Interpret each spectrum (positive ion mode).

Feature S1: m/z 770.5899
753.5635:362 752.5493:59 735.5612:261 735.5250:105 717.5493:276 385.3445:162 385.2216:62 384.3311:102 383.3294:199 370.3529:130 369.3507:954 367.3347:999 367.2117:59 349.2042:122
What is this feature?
Best ion formula, uncertain: C47H80NO7+. This scan alone may not settle the call. Retention 337 s.

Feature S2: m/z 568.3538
568.3552:115[precursor] 551.3274:999[C34H48O4P+] 495.2642:430 439.2025:527[C26H32O4P+] 383.1398:175 327.0770:76
What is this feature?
Likely formula C34H47O4P ([M+NH4]+, ion C34H51NO4P+). Retention 342 s.
Candidates for C34H47O4P [M+NH4]+, with the chance of each: 0.22 bis(2,4-ditert-butylphenyl) phenyl phosphate, CC(C)(C)c1ccc(OP(=O)(Oc2ccccc2)Oc2ccc(C(C)(C)C)cc2C(C)(C)C)c(C(C)(C)C)c1; 0.12 CC(C)(C)c1ccc(OP(=O)(Oc2ccc(C(C)(C)C)cc2)Oc2ccc(C(C)(C)C)cc2C(C)(C)C)cc1 (in silico); 0.66 something else

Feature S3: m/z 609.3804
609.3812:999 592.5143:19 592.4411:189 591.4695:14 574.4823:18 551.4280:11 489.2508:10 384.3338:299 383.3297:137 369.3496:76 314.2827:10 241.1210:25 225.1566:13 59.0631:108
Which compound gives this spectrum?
Best ion formula, uncertain: C36H54N2O4P+. Another ion of the same compound would help confirm this. Retention 342 s.

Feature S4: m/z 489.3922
489.3980:999[precursor] 429.3742:752[C29H49O2+] 401.3722:47 373.3137:34 359.2951:37[C24H39O2+] 345.2842:34 317.2533:42 303.2335:33[C20H31O2+] 191.1407:32 177.0915:160[C11H13O2+] 165.0922:65[C10H13O2+] 149.0943:47 137.0948:33 131.0881:53
What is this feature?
Best ion formula, uncertain: C31H53O4+. Likely class: Prenol lipids. This scan alone may not settle the call. Retention 344 s.

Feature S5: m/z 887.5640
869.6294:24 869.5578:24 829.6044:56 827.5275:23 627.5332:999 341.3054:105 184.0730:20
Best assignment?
Ion formula C47H84O13P+; adduct and structure open. Another ion of the same compound would help confirm this. Retention 355 s.

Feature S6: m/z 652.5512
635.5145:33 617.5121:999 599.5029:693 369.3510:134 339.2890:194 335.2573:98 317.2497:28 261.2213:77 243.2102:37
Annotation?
Ion formula C39H74NO6+; adduct and structure open. Retention 365 s.

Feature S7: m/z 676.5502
676.5446:306 641.5126:999[C41H69O5+] 623.5022:159[C41H67O4+] 616.1623:71 371.3670:34 369.3540:84[C27H45+] 359.2582:62[C23H35O3+] 339.2895:450[C21H39O3+] 337.2773:44 313.2711:63 311.2371:29 307.1176:62[C16H19O6+] 285.2213:85[C20H29O+] 267.2105:35
Best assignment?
Likely formula C41H70O6 ([M+NH4]+, ion C41H74NO6+). Retention 368 s.

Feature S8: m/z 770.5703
770.5696:999[precursor] 753.5600:21 735.5457:32 717.5449:27[C40H78O8P+] 675.5125:11[C41H72O5P+] 659.5241:12 657.5057:12[C41H70O4P+] 573.4858:16 370.3545:13 369.3507:180 367.3367:46[C27H43+] 367.2103:11 349.1997:12 184.0735:177[C5H15NO4P+]
What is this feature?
Best ion formula, uncertain: C43H81NO8P+. This scan alone may not settle the call. Retention 368 s.

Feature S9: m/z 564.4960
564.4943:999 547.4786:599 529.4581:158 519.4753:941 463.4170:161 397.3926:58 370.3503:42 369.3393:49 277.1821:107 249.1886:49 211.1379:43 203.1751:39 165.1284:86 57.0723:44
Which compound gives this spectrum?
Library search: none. No confident formula. Mass differences fit CH3NO to 519.4753. Low-mass fragments fit 165.1284 C11H17O+. Retention 369 s.

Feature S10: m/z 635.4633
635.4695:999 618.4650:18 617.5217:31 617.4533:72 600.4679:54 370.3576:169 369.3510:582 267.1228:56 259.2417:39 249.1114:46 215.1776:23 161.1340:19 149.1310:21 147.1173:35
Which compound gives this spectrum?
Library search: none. Formula candidates: C39H64NaO5+, score 0.18. Low-mass fragments fit 147.1173 C11H15+. Retention 370 s.

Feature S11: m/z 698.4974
698.4980:523[precursor] 681.4720:999[C42H65O7+] 561.3771:28 547.3959:30 119.0863:210[C9H11+]
Which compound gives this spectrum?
Best ion formula, uncertain: C42H68NO7+. Retention 370 s.
Candidates for C42H64O7 [M+NH4]+, with the chance of each: 0.14 CCCCCCCCCCCCCCCCCC(=O)OCC(O)C1OC(c2ccc(C)c(C)c2)OC2COC(c3ccc(C)c(C)c3)OC21; 0.86 something else

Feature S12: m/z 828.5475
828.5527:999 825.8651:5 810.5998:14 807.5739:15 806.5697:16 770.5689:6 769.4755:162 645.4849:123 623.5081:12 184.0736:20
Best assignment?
Ion formula C46H80NNaO8P+; adduct and structure open. Another ion of the same compound would help confirm this. Retention 371 s.

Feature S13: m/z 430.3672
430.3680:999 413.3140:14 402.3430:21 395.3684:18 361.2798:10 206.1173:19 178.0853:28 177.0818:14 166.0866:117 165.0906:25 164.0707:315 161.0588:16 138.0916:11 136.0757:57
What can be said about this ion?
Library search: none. Formula candidates: C28H48NO2+, score 0.93. Top candidate: [M+H]+ of C28H47NO2. Assuming C28H48NO2+: peaks explained: 206.1173 C12H16NO2+, 166.0866 C9H12NO2+, 165.0906 C10H13O2+, 164.0707 C9H10NO2+, 136.0757 C8H10NO+. Retention 372 s.

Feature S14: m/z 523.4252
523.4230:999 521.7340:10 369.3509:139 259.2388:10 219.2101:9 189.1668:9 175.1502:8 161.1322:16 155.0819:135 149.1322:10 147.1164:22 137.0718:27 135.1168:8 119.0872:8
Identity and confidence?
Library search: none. Formula candidates: C34H55N2O2+, score 0.59. Top candidate: [M+H]+ of C34H54N2O2. Assuming C34H55N2O2+: fragments: 369.3509 C27H45+, 259.2388 C14H31N2O2+, 161.1322 C12H17+, 155.0819 C7H11N2O2+, 149.1322 C11H17+, 147.1164 C11H15+, 137.0718 C7H9N2O+, 135.1168 C10H15+. Retention 373 s.

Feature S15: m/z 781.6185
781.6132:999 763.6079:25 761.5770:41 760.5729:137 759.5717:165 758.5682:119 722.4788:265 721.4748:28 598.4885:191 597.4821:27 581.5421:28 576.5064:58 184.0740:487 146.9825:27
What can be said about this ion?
Tentatively the lipid SM 40:4;O2 (C45H85N2O6P, [M+H]+). Retention 381 s.

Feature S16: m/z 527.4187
527.4232:264[precursor] 370.3535:33 369.3521:999[C27H45+] 259.2428:41[C19H31+] 233.2269:28 175.1483:36 161.1328:55[C12H17+] 159.0762:162[C6H11N2O3+] 149.1320:30 147.1172:47[C11H15+] 135.1158:36 133.1017:24 123.1208:23 116.0718:25
Best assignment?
Best ion formula, uncertain: C33H55N2O3+. Retention 387 s.

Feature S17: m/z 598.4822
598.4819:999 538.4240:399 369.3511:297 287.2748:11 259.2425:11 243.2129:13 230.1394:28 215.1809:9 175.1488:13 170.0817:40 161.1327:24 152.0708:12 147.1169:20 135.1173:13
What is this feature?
Ion formula C38H64NO4+; adduct and structure open. Retention 390 s.

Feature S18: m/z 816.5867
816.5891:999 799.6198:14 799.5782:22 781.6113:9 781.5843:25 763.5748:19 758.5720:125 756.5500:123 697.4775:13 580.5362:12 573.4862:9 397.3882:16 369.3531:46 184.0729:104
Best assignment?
Best ion formula, uncertain: C46H84NNaO7P+. This scan alone may not settle the call. Retention 397 s.

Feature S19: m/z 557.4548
539.5307:185 539.5046:22 385.3580:43 370.3553:326 369.3517:999[C27H45+] 367.3367:69[C27H43+] 283.2802:24 243.2104:45[C18H27+] 229.1873:40 215.1784:42 189.1616:23 175.1446:45 161.1324:58[C12H17+] 149.1289:41
What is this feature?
Best ion formula, uncertain: C36H61O4+. Likely class: Steroids and steroid derivatives. This scan alone may not settle the call. Retention 397 s.

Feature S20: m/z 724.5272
724.5262:999[precursor] 706.5354:33 689.5309:20 606.4418:14 583.5037:76 549.4772:13 484.2825:28[C25H43NO6P+] 369.3542:20[C27H45+] 364.2616:164[C18H39NO4P+] 361.2753:334[C23H37O3+] 279.2698:21[C19H35O+] 266.2864:15 203.1777:15 133.0990:10
What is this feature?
Tentatively the lipid PE O-36:5 (C41H74NO7P, [M+H]+). Retention 403 s.

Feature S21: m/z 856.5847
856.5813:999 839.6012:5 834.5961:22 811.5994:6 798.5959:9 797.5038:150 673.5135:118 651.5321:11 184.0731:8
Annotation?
Best ion formula, uncertain: C48H84NNaO8P+. Retention 409 s.

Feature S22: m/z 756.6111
756.6105:267[precursor] 721.5736:56 703.5660:145[C47H75O4+] 685.5532:68 603.4742:60 525.4293:29 371.3587:31 370.3561:51 369.3526:999[C27H45+] 335.2224:90[C20H31O4+] 317.2113:57[C20H29O3+] 219.1754:37
What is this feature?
[M+NH4]+ of C47H78O6; best candidate, uncertain: CCCCCC(O)C=CC1C(O)CC(O)C1CC(=O)CCCCC(=O)OC1CCC2(C)C(=CCC3C2CCC2(C)C(C(C)CCCC(C)C)CCC32)C1. Likely class: Steroids and steroid derivatives. Retention 411 s.
Candidates for C47H78O6 [M+NH4]+, with the chance of each: 0.56 CCCCCC(O)C=CC1C(O)CC(O)C1CC(=O)CCCCC(=O)OC1CCC2(C)C(=CCC3C2CCC2(C)C(C(C)CCCC(C)C)CCC32)C1; 0.25 CCCCCC(O)C=CC1OC(O)CC(O)C1CC=CCCCC(=O)OC1CCC2(C)C(=CCC3C2CCC2(C)C(C(C)CCCC(C)C)CCC32)C1; 0.19 something else

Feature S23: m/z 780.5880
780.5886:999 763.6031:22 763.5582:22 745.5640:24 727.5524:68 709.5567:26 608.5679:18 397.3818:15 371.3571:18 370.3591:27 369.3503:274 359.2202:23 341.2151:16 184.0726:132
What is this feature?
Best ion formula, uncertain: C45H83NO7P+. Retention 413 s.

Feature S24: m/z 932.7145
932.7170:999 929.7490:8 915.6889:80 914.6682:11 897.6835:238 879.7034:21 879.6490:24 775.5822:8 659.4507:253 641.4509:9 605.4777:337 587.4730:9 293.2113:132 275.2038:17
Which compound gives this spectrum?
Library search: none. No confident formula. Mass differences fit NH3 to 915.6889, H2O + NH3 to 897.6835. Retention 419 s.

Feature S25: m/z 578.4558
578.4563:999[precursor] 561.4504:42 369.3508:339[C27H45+] 287.2734:11 259.2407:11 257.2263:9 243.2102:12 233.2267:9 210.1122:228[C11H16NO3+] 175.1489:17[C13H19+] 161.1319:28 149.1322:12 147.1168:26[C11H15+] 135.1161:13
Annotation?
Likely formula C38H59NO3 ([M+H]+, ion C38H60NO3+). Likely class: Steroids and steroid derivatives. Retention 422 s.

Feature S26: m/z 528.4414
528.4406:213[precursor] 370.3542:267 369.3514:999[C27H45+] 243.2093:22 161.1322:35 147.1164:31 135.1169:21
Which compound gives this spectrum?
Best ion formula, uncertain: C34H58NO3+. Retention 425 s.

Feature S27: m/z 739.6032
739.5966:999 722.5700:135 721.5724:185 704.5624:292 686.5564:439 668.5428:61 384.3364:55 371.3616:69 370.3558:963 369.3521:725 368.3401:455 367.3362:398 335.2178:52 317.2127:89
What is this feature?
Ion formula C47H80NO5+; adduct and structure open. What was isolated is the M+1 isotope of that ion. Retention 426 s.

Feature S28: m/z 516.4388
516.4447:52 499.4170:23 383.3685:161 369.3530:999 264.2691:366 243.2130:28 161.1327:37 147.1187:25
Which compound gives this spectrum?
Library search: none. Formula candidates: C33H58NO3+, score 0.47. Retention 428 s.

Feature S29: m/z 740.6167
740.6122:258[precursor] 705.5803:270[C47H77O4+] 687.5724:54[C47H75O3+] 669.5612:76[C47H73O2+] 371.3586:85 370.3547:121 369.3520:999[C27H45+] 337.2367:116[C20H33O4+] 319.2278:40[C20H31O3+] 303.2351:39 301.2152:63 243.2105:23 161.1332:24 135.1176:21
Annotation?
Likely formula C47H78O5 ([M+NH4]+, ion C47H82NO5+). Retention 431 s.
Candidates for C47H78O5 [M+NH4]+, with the chance of each: 0.30 CCCCCC(O)C=CC1C(O)CC(=O)C1CCCCCCC(=O)OC1CCC2(C)C(=CCC3C2CCC2(C)C(C(C)CCCC(C)C)CCC32)C1; 0.70 something else

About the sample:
Organism or sample type: Rattus norvegicus
Study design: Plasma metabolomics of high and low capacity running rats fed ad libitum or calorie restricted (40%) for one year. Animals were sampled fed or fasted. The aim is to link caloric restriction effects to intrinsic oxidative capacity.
Method: reversed phase LC-QTOF
Material: plasma
Time: 52 weeks of diet
Genotype: low capacity runner
Treatment: ad libitum feeding
Feeding state: Fast
Study: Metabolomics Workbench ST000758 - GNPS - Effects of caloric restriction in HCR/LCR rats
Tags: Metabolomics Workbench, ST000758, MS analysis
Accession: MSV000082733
